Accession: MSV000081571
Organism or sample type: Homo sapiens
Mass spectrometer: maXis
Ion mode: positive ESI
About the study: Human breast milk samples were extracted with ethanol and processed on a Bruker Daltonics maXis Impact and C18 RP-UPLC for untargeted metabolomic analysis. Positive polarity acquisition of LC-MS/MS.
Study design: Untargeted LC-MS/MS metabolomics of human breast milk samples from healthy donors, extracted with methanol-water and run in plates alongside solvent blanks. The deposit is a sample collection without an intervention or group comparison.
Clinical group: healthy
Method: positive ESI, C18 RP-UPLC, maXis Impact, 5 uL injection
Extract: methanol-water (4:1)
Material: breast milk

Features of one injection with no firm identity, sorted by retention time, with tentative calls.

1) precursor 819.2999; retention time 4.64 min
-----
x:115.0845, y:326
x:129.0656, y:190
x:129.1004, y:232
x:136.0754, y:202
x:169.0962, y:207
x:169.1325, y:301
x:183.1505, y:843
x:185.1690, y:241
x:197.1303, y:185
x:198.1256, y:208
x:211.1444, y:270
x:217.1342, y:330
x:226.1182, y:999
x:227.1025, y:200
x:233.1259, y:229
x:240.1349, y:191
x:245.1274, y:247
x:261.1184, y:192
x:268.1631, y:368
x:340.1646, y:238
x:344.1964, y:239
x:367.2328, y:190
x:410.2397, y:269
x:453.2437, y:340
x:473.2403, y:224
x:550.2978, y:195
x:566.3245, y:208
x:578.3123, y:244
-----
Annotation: By mass alone: 129.0656 C5H9N2O2+.

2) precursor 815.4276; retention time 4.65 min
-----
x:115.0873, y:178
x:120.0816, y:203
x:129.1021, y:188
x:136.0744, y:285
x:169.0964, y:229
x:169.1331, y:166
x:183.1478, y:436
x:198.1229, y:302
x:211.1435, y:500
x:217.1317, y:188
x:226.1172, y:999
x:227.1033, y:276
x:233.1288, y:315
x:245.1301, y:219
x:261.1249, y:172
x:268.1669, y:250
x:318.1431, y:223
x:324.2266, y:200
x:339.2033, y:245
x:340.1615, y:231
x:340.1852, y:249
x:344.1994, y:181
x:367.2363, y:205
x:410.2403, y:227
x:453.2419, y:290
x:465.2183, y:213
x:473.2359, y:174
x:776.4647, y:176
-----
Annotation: By mass alone: 120.0816 C8H10N+, 115.0873 C5H11N2O+. Possible markers: 120.0816 (phenylalanine immonium).

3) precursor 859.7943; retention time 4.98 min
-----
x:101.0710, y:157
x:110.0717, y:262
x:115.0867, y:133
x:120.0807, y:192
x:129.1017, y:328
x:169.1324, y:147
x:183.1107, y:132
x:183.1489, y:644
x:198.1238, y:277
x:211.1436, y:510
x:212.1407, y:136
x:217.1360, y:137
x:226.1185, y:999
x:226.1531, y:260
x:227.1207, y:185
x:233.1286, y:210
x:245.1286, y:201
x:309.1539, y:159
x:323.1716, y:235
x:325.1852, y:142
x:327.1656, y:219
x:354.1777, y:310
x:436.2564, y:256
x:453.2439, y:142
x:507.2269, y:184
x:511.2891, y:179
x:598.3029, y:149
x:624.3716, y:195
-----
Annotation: By mass alone: 120.0807 C8H10N+, 115.0867 C5H11N2O+, 101.0710 C4H9N2O+. Possible markers: 120.0807 (phenylalanine immonium).

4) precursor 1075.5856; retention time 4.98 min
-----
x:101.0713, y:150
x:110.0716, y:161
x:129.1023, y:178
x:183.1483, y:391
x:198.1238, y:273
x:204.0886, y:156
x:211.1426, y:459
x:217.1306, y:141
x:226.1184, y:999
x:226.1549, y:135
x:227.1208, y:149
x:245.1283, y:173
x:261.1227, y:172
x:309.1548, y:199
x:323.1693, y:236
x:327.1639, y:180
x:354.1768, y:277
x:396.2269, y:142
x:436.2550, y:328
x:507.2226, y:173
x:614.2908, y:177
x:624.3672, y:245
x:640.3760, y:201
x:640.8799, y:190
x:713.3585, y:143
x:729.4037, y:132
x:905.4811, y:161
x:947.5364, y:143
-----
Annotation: By mass alone: 129.1023 C6H13N2O+, 101.0713 C4H9N2O+.

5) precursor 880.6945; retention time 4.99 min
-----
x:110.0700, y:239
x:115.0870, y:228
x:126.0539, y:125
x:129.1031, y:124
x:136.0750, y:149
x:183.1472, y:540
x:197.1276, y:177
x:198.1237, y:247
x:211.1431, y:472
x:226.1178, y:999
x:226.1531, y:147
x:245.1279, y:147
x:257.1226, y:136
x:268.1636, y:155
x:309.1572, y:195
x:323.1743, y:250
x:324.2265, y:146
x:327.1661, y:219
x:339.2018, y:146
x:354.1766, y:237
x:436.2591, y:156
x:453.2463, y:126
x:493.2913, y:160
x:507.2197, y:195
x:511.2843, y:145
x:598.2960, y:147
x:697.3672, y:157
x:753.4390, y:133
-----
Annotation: By mass alone: 129.1031 C6H13N2O+, 115.0870 C5H11N2O+.

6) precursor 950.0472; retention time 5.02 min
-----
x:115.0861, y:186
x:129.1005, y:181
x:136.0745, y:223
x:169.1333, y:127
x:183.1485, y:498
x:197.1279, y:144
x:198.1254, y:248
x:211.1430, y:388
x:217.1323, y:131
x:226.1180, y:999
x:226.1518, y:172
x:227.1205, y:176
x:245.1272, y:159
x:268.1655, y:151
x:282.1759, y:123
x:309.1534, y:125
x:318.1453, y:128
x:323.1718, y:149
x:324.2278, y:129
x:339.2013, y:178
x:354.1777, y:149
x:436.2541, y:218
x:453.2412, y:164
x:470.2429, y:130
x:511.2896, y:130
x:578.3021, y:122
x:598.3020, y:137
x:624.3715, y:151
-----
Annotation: By mass alone: 115.0861 C5H11N2O+.

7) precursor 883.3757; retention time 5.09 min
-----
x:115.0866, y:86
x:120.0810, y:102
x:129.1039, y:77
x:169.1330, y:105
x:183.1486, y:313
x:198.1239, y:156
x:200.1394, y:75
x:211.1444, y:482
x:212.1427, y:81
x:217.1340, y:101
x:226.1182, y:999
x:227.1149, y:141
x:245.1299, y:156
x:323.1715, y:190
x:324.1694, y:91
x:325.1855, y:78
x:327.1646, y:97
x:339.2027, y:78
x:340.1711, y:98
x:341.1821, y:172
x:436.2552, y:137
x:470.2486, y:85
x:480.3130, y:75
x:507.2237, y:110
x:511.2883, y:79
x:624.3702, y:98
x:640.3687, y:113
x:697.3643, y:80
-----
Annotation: By mass alone: 120.0810 C8H10N+, 115.0866 C5H11N2O+.

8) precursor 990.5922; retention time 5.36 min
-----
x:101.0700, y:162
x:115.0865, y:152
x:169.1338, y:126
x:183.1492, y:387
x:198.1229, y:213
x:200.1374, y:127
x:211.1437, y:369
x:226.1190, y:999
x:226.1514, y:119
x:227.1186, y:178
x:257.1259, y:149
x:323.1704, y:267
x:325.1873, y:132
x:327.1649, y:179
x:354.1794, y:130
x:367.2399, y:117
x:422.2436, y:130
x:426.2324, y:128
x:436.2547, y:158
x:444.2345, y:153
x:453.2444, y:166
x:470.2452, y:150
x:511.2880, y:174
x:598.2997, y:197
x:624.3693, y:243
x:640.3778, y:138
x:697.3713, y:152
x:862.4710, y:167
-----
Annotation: By mass alone: 169.1338 C9H17N2O+, 115.0865 C5H11N2O+.
